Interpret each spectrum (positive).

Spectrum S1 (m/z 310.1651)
(83.0493,0.9%) = C5H7O+
(85.0288,1.1%) = C4H5O2+
(87.0443,1.4%) = C4H7O2+
(88.0759,1.1%) = C4H10NO+
(95.0494,0.8%) = C6H7O+
(97.0281,0.9%) = C5H5O2+
(115.0393,0.8%) = C5H7O3+ (C11H17NO2 lost)
(116.0706,1.3%) = C5H10NO2+ (C11H14O3 lost)
(124.1122,5.4%) = C8H14N+ (C8H10O5 lost)
(130.0863,3.8%) = C6H12NO2+ (C10H12O3 lost)
(178.0859,1.0%) = C10H12NO2+ (C6H12O3 lost)
(192.1391,1.0%) = C12H18NO+ (C4H6O4 lost)
(204.1018,0.8%) = C12H14NO2+ (C4H10O3 lost)
(250.1445,0.9%) = C14H20NO3+ (C2H4O2 lost)
(260.1118,0.8%)
(264.1242,0.8%)
(264.1599,0.9%) = C15H22NO3+ (CH2O2 lost)
(266.1490,3.4%)
(278.1242,6.1%)
(292.1376,4.2%)
(293.1121,4.1%)
(310.1642,100.0%) = precursor
Annotation: Tentative composition C16H24NO5+. Retention time: 42 s.

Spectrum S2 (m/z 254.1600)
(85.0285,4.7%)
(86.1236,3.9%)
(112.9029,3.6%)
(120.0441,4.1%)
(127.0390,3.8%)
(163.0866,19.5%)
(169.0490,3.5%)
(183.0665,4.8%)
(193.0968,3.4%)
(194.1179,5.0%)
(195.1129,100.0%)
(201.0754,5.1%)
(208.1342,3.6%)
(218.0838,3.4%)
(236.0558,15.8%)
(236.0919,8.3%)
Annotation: Tentative composition C10H24NO6+. Another ion of the same compound would help confirm this. Retention time: 45 s.

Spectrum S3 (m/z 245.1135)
(84.0447,0.6%)
(88.0758,1.6%) = C4H10NO+ (C6H7NO4 lost)
(97.0284,0.7%)
(100.1122,1.7%) = C6H14N+ (C4H3NO5 lost)
(126.0546,0.8%)
(137.0711,1.7%) = C7H9N2O+ (C3H8O4 lost)
(138.0549,0.6%)
(150.0787,0.8%)
(151.0867,0.5%)
(163.0874,0.6%)
(170.0814,0.7%)
(181.0974,1.8%) = C9H13N2O2+ (CH2O2 + H2O lost)
(184.0838,0.7%)
(186.1001,21.9%)
(197.0923,2.0%) = C9H13N2O3+ (CH4O2 lost)
(199.1080,1.9%) = C9H15N2O3+ (CH2O2 lost)
(209.0930,4.2%) = C10H13N2O3+ (2 H2O lost)
(227.1035,0.7%)
(230.0898,13.7%) = C9H14N2O5+•
(245.1132,100.0%) = precursor
Annotation: [M+H]+ of C10H16N2O5, probably Palythine, COC1=C(NCC(=O)O)CC(O)(CO)CC1=N. Class: Carboxylic acids and derivatives. Retention time: 46 s.
Structure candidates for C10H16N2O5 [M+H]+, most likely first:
- 78% Palythine, COC1=C(NCC(=O)O)CC(O)(CO)CC1=N
- 22% none of these

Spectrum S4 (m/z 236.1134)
(84.0446,5.1%) = C4H6NO+ (C5H12O5 lost)
(85.0285,1.5%)
(96.0444,9.6%) = C5H6NO+ (C4H12O5 lost)
(97.0284,1.2%)
(98.0599,4.6%) = C5H8NO+ (C4H10O5 lost)
(99.0441,1.3%)
(102.0551,1.1%)
(109.0286,1.4%)
(126.0551,18.3%) = C6H8NO2+ (C3H10O4 lost)
(127.0388,1.4%)
(138.0551,100.0%) = C7H8NO2+ (C2H10O4 lost)
(140.0709,1.2%)
(144.0659,7.0%) = C6H10NO3+ (C3H8O3 lost)
(158.0815,2.3%)
(159.0654,51.8%) = C7H11O4+ (C2H7NO2 lost)
(168.0658,24.0%) = C8H10NO3+ (CH8O3 lost)
(182.0809,1.1%)
(186.0771,5.0%)
(200.0912,3.0%)
(204.0860,1.1%)
(218.1028,6.1%) = C9H16NO5+ (H2O lost)
Annotation: Likely formula C9H17NO6 ([M+H]+, ion C9H18NO6+). Retention time: 49 s.

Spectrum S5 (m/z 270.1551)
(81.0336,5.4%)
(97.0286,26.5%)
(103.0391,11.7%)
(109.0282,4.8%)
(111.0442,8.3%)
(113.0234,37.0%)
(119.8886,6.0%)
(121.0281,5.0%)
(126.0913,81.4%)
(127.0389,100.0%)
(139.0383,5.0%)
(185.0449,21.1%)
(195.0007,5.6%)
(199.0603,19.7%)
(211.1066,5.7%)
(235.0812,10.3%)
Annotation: Formula: undetermined. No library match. Retention time: 49 s.

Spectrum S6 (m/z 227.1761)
(83.0857,3.7%)
(97.0285,1.2%)
(100.1121,100.0%) = C6H14N+ (C6H9NO2 lost)
(117.1387,1.3%)
(139.0863,1.6%)
(157.0614,1.1%)
(163.0867,1.5%)
(167.0699,1.6%)
(195.1131,1.6%)
(209.1651,28.3%) = C12H21N2O+ (H2O lost)
(210.1126,2.6%)
(227.1756,31.6%) = precursor
Annotation: Likely formula C12H22N2O2 ([M+H]+, ion C12H23N2O2+). Retention time: 50 s.
Structure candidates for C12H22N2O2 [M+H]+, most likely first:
- 57% 1,8-diazacyclotetradecane-2,7-dione, O=C1CCCCC(=O)NCCCCCCN1
- 43% none of these

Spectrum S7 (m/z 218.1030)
(81.0337,1.1%)
(84.0446,4.7%) = C4H6NO+ (C5H10O4 lost)
(96.0445,10.2%) = C5H6NO+ (C4H10O4 lost)
(97.0287,1.4%)
(98.0601,5.8%) = C5H8NO+ (C4H8O4 lost)
(109.0286,1.2%)
(110.0602,1.1%)
(111.0442,2.7%)
(126.0550,19.6%) = C6H8NO2+ (C3H8O3 lost)
(128.0708,1.1%)
(138.0550,100.0%) = C7H8NO2+ (C2H8O3 lost)
(140.0704,3.4%)
(141.0546,1.2%)
(144.0657,3.9%)
(150.0551,1.2%)
(156.0657,1.1%)
(158.0813,3.4%)
(168.0657,13.9%) = C8H10NO3+ (CH6O2 lost)
(182.0809,1.5%)
(186.0759,1.8%)
(200.0914,2.6%)
(218.1021,3.6%) = precursor
Annotation: [M+H-H2O]+ of C9H17NO6; a weak lead is COC1C(CO)OC(O)C(NC(C)=O)C1O or something close to it. Retention time: 50 s.
Structure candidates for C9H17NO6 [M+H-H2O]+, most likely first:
- 16% COC1C(CO)OC(O)C(NC(C)=O)C1O
- 16% COC1C(O)C(CO)OC(O)C1NC(C)=O
- 9% COCC1OC(O)C(NC(C)=O)C(O)C1O
- 7% Methyl 2-acetamido-2-deoxy-glucopyranoside, COC1OC(CO)C(O)C(O)C1NC(C)=O
- 52% none of these

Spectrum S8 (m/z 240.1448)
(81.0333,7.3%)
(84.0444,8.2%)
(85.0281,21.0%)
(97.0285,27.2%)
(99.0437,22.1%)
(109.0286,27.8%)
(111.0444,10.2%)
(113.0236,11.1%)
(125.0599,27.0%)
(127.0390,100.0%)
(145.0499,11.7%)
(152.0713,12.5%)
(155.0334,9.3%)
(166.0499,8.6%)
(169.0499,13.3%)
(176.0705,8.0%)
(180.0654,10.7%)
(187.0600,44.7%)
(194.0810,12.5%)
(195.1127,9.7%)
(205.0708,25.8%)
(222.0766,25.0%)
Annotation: Formula: undetermined. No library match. Retention time: 50 s.

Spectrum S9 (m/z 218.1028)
(84.0446,4.5%) = C4H6NO+ (C5H10O4 lost)
(88.0394,1.9%)
(96.0444,10.2%) = C5H6NO+ (C4H10O4 lost)
(97.0285,1.4%)
(98.0602,5.8%) = C5H8NO+ (C4H8O4 lost)
(99.0440,1.6%)
(111.0438,2.9%)
(112.0756,1.3%)
(113.0598,2.1%)
(114.0550,1.6%)
(126.0550,15.3%) = C6H8NO2+ (C3H8O3 lost)
(138.0550,100.0%) = C7H8NO2+ (C2H8O3 lost)
(140.0708,3.2%)
(141.0545,3.1%)
(144.0655,1.6%)
(154.0870,1.2%)
(158.0813,5.1%) = C7H12NO3+ (C2H4O2 lost)
(168.0656,14.7%) = C8H10NO3+ (CH6O2 lost)
(176.0923,1.9%)
(182.0811,2.1%)
(186.0764,1.4%)
(200.0920,3.2%)
Annotation: [M+H-H2O]+ of C9H17NO6; a weak lead is COC1C(CO)OC(O)C(NC(C)=O)C1O or something close to it. Retention time: 55 s.
Structure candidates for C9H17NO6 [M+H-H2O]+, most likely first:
- 16% COC1C(CO)OC(O)C(NC(C)=O)C1O
- 16% COC1C(O)C(CO)OC(O)C1NC(C)=O
- 9% COCC1OC(O)C(NC(C)=O)C(O)C1O
- 7% Methyl 2-acetamido-2-deoxy-glucopyranoside, COC1OC(CO)C(O)C(O)C1NC(C)=O
- 52% none of these

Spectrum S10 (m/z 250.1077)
(98.0603,1.2%) = C5H8NO+ (C8H8O3 lost)
(124.0760,1.1%) = C7H10NO+ (C6H6O3 lost)
(126.0551,1.5%) = C6H8NO2+ (C7H8O2 lost)
(138.0550,11.4%) = C7H8NO2+ (C6H8O2 lost)
(160.1123,1.1%) = C11H14N+ (C2H2O4 lost)
(164.0708,1.1%) = C9H10NO2+ (C4H6O2 lost)
(168.0660,3.2%) = C8H10NO3+ (C5H6O lost)
(178.0498,2.1%) = C9H8NO3+ (C4H8O lost)
(186.0778,0.7%)
(186.0921,1.2%) = C12H12NO+ (CH2O2 + H2O lost)
(188.1072,1.9%) = C12H14NO+ (CH2O3 lost)
(189.9801,1.5%)
(190.0867,1.3%) = C11H12NO2+ (C2H4O2 lost)
(200.0708,1.4%) = C12H10NO2+ (CH6O2 lost)
(200.0905,0.7%)
(204.1021,4.9%) = C12H14NO2+ (CH2O2 lost)
(206.1173,2.0%) = C12H16NO2+ (CO2 lost)
(214.0859,1.1%) = C13H12NO2+ (2 H2O lost)
(232.0819,5.8%)
(232.0981,5.8%)
(232.1343,0.9%)
(250.1077,100.0%) = precursor
Annotation: Likely formula C13H15NO4 ([M+H]+, ion C13H16NO4+). Retention time: 56 s.

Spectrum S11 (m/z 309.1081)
(85.0285,2.8%) = C4H5O2+
(87.0442,1.4%) = C4H7O2+
(97.0286,2.5%) = C5H5O2+
(127.0394,1.2%) = C6H7O3+ (C8H10N2O3 lost)
(136.0759,2.4%) = C8H10NO+ (C6H7NO5 lost)
(219.1128,2.5%) = C12H15N2O2+ (C2H2O4 lost)
(221.0933,1.4%)
(231.1121,2.9%) = C13H15N2O2+ (CH2O4 lost)
(245.0924,2.7%) = C13H13N2O3+ (CH2O2 + H2O lost)
(247.1072,6.3%) = C13H15N2O3+ (CH2O3 lost)
(247.1450,1.1%)
(260.0548,4.0%) = C13H10NO5+ (CH7NO lost)
(263.1023,5.6%) = C13H15N2O4+ (CH2O2 lost)
(265.1187,6.2%) = C13H17N2O4+ (CO2 lost)
(265.1542,2.8%)
(273.0872,7.2%) = C14H13N2O4+ (2 H2O lost)
(273.1195,1.1%)
(291.0981,26.9%) = C14H15N2O5+ (H2O lost)
(291.1347,10.1%)
(292.0818,1.4%) = C14H14NO6+ (NH3 lost)
(292.1206,1.1%)
(309.1088,100.0%) = precursor
Annotation: Likely formula C14H16N2O6 ([M+H]+, ion C14H17N2O6+). Retention time: 58 s.
Structure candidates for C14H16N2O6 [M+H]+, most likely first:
- 10% Indicaxanthin, O=C([O-])C1=CC(=CC=[N+]2CCCC2C(=O)O)CC(C(=O)O)N1
- 90% none of these

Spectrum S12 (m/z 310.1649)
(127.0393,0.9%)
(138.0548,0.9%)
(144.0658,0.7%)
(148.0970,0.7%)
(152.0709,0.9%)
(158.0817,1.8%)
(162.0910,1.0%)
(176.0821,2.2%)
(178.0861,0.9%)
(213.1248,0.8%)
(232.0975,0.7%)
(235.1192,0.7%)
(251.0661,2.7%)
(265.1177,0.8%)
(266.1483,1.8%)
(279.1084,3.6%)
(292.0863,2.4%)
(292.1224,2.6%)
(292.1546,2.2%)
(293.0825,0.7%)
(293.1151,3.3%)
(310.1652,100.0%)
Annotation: Tentative composition C16H24NO5+. A better scan would help confirm this. Retention time: 61 s.

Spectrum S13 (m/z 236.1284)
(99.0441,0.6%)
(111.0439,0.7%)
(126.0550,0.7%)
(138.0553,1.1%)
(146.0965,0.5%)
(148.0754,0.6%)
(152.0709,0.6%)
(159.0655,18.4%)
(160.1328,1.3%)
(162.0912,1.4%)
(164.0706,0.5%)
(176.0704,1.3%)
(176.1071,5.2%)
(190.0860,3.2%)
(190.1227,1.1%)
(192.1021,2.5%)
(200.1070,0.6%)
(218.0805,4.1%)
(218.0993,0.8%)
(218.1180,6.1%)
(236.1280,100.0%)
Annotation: Tentative composition C13H18NO3+. Retention time: 61 s.

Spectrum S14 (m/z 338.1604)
(83.0493,1.2%) = C5H7O+
(85.0286,1.3%) = C4H5O2+
(98.0602,1.0%)
(110.0600,0.9%)
(124.0759,0.9%)
(126.0554,1.1%)
(136.0759,0.9%)
(138.0551,0.9%)
(142.0863,1.0%)
(160.0971,3.9%) = C7H14NO3+ (C10H10O3 lost)
(174.1129,3.1%) = C8H16NO3+ (C9H8O3 lost)
(275.1027,1.2%)
(276.1596,2.7%) = C16H22NO3+ (CH2O3 lost)
(293.1130,1.0%)
(294.1761,1.3%)
(303.0993,1.0%)
(320.0762,2.0%)
(320.1154,4.7%)
(320.1546,2.4%)
(321.1089,3.7%)
(321.1447,0.9%)
(338.1612,100.0%) = precursor
Annotation: Tentative composition C17H24NO6+. A better scan would help confirm this. Retention time: 62 s.

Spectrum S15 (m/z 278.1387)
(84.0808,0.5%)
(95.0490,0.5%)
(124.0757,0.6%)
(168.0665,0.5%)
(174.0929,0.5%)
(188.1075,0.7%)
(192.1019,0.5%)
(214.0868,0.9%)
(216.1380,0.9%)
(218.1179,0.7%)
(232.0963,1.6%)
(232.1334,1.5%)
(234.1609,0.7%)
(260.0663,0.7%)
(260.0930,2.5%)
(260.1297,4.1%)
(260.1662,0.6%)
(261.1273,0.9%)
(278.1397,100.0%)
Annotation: The ion is C15H20NO4+. Retention time: 63 s.

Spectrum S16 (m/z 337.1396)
(85.0287,1.4%) = C4H5O2+
(87.0441,1.1%) = C4H7O2+
(97.0283,1.1%) = C5H5O2+
(152.0707,1.7%) = C8H10NO2+ (C8H11NO4 lost)
(156.0139,1.5%)
(173.0397,2.5%)
(176.0927,1.2%) = C7H14NO4+ (C9H7NO2 lost)
(273.0877,1.6%) = C14H13N2O4+ (C2H8O2 lost)
(273.1198,1.5%) = C12H19NO6+•
(275.1047,1.4%)
(275.1396,1.7%) = C15H19N2O3+ (CH2O3 lost)
(291.0976,4.5%) = C14H15N2O5+ (C2H6O lost)
(291.1352,3.0%)
(293.1130,1.7%) = C14H17N2O5+ (C2H4O lost)
(293.1503,1.3%) = C15H21N2O4+ (CO2 lost)
(301.0836,1.4%)
(301.1166,1.5%)
(319.0921,5.8%)
(319.1295,9.2%) = C16H19N2O5+ (H2O lost)
(319.1640,1.7%)
(320.1212,1.6%)
(337.1414,100.0%) = precursor
Annotation: Tentative composition C16H21N2O6+. Retention time: 63 s.

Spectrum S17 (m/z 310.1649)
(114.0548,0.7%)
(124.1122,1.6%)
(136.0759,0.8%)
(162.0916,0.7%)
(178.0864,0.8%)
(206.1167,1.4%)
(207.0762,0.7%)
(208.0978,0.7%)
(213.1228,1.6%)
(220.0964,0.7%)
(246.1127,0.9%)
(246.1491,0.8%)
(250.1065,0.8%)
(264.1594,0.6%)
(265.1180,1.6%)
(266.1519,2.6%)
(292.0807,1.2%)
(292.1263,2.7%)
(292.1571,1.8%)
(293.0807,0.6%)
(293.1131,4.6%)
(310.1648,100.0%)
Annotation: The ion is C16H24NO5+. Another ion of the same compound would help confirm this. Retention time: 67 s.

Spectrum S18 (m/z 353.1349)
(84.0810,4.6%) = C5H10N+
(110.0601,2.7%) = C6H8NO+
(124.0759,2.0%) = C7H10NO+
(194.0815,2.5%) = C10H12NO3+ (C6H9NO4 lost)
(248.1283,2.4%) = C14H18NO3+ (C2H3NO4 lost)
(289.0825,6.0%) = C14H13N2O5+ (C2H8O2 lost)
(289.1183,5.4%) = C15H17N2O4+ (CH2O2 + H2O lost)
(291.1335,2.7%) = C15H19N2O4+ (CH2O3 lost)
(293.1140,4.6%) = C14H17N2O5+ (C2H4O2 lost)
(307.0911,6.1%)
(307.1297,5.9%) = C15H19N2O5+ (CH2O2 lost)
(307.1728,4.9%)
(309.1495,2.4%)
(309.1919,5.4%)
(311.1240,2.3%) = C14H19N2O6+ (C2H2O lost)
(317.0789,2.0%)
(317.1135,9.9%) = C16H17N2O5+ (2 H2O lost)
(335.0856,11.5%)
(335.1241,25.7%) = C16H19N2O6+ (H2O lost)
(335.1636,8.3%)
(336.1144,7.7%)
(353.1355,100.0%) = precursor
Annotation: Tentative composition C16H21N2O7+. A better scan would help confirm this. Retention time: 67 s.

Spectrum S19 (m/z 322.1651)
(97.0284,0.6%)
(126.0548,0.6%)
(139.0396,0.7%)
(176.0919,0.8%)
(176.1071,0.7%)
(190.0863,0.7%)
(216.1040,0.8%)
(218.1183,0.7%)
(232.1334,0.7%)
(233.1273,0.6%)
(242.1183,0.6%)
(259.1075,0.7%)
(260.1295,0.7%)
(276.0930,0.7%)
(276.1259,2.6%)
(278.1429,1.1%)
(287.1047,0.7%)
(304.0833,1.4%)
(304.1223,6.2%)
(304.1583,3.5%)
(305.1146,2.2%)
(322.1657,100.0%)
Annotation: Tentative composition C17H24NO5+. A better scan would help confirm this. Retention time: 68 s.

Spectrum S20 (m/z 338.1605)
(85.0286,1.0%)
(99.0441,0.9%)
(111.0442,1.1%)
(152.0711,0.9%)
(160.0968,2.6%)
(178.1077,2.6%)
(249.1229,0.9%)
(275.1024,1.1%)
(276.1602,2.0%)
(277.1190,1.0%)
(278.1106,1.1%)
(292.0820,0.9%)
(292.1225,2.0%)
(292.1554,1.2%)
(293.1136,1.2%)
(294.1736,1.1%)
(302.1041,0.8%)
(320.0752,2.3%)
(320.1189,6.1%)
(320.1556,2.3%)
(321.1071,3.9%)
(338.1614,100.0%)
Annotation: Neutral losses: CH2O2 to 292.1554. Low-mass fragments fit 160.0968 C7H14NO3+, 152.0711 C8H10NO2+, 111.0442 C6H7O2+, 99.0441 C5H7O2+, 85.0286 C4H5O2+. Formula: undetermined. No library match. Retention time: 68 s.

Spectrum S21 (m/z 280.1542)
(134.0968,0.6%) = C9H12N+ (C6H10O4 lost)
(150.0910,0.6%) = C9H12NO+ (C6H10O3 lost)
(162.0917,0.7%) = C10H12NO+ (C5H10O3 lost)
(176.1070,0.6%) = C11H14NO+ (C4H8O3 lost)
(190.0865,1.2%) = C11H12NO2+ (C4H10O2 lost)
(194.0816,0.6%) = C10H12NO3+ (C5H10O lost)
(194.1174,0.6%) = C11H16NO2+ (C4H6O2 lost)
(206.0813,0.6%) = C11H12NO3+ (C4H10O lost)
(216.1031,0.7%)
(216.1389,0.6%) = C14H18NO+ (CH2O2 + H2O lost)
(218.0816,0.7%) = C12H12NO3+ (C3H10O lost)
(218.1183,0.8%) = C13H16NO2+ (C2H6O2 lost)
(220.0976,1.2%) = C12H14NO3+ (C3H8O lost)
(234.1131,1.9%) = C13H16NO3+ (C2H6O lost)
(234.1490,1.2%) = C14H20NO2+ (CH2O2 lost)
(235.1074,0.7%)
(244.0967,1.6%)
(262.0689,0.9%)
(262.1052,4.8%)
(262.1444,1.9%) = C15H20NO3+ (H2O lost)
(263.1039,1.5%)
(280.1552,100.0%) = precursor
Annotation: The ion is C15H22NO4+. Retention time: 69 s.

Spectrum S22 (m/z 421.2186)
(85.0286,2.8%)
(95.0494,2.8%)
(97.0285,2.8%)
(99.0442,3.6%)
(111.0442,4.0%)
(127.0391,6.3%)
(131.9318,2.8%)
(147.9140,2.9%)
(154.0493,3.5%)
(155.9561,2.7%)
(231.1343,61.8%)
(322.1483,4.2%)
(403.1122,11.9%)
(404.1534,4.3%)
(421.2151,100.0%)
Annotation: Low-mass fragments fit 127.0391 C6H7O3+, 111.0442 C6H7O2+, 99.0442 C5H7O2+. Ranked ion formulas (unconfirmed): C18H33N2O9+, score 0.31. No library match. Retention time: 69 s.

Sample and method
Source given for the study: environmental samples
Acquired on: Q Exactive
Sample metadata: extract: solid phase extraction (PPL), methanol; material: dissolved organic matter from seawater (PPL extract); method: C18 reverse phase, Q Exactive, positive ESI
Title: Lab ETNP 2017 and 2018
Keywords: DOM, marine metabolomes
MassIVE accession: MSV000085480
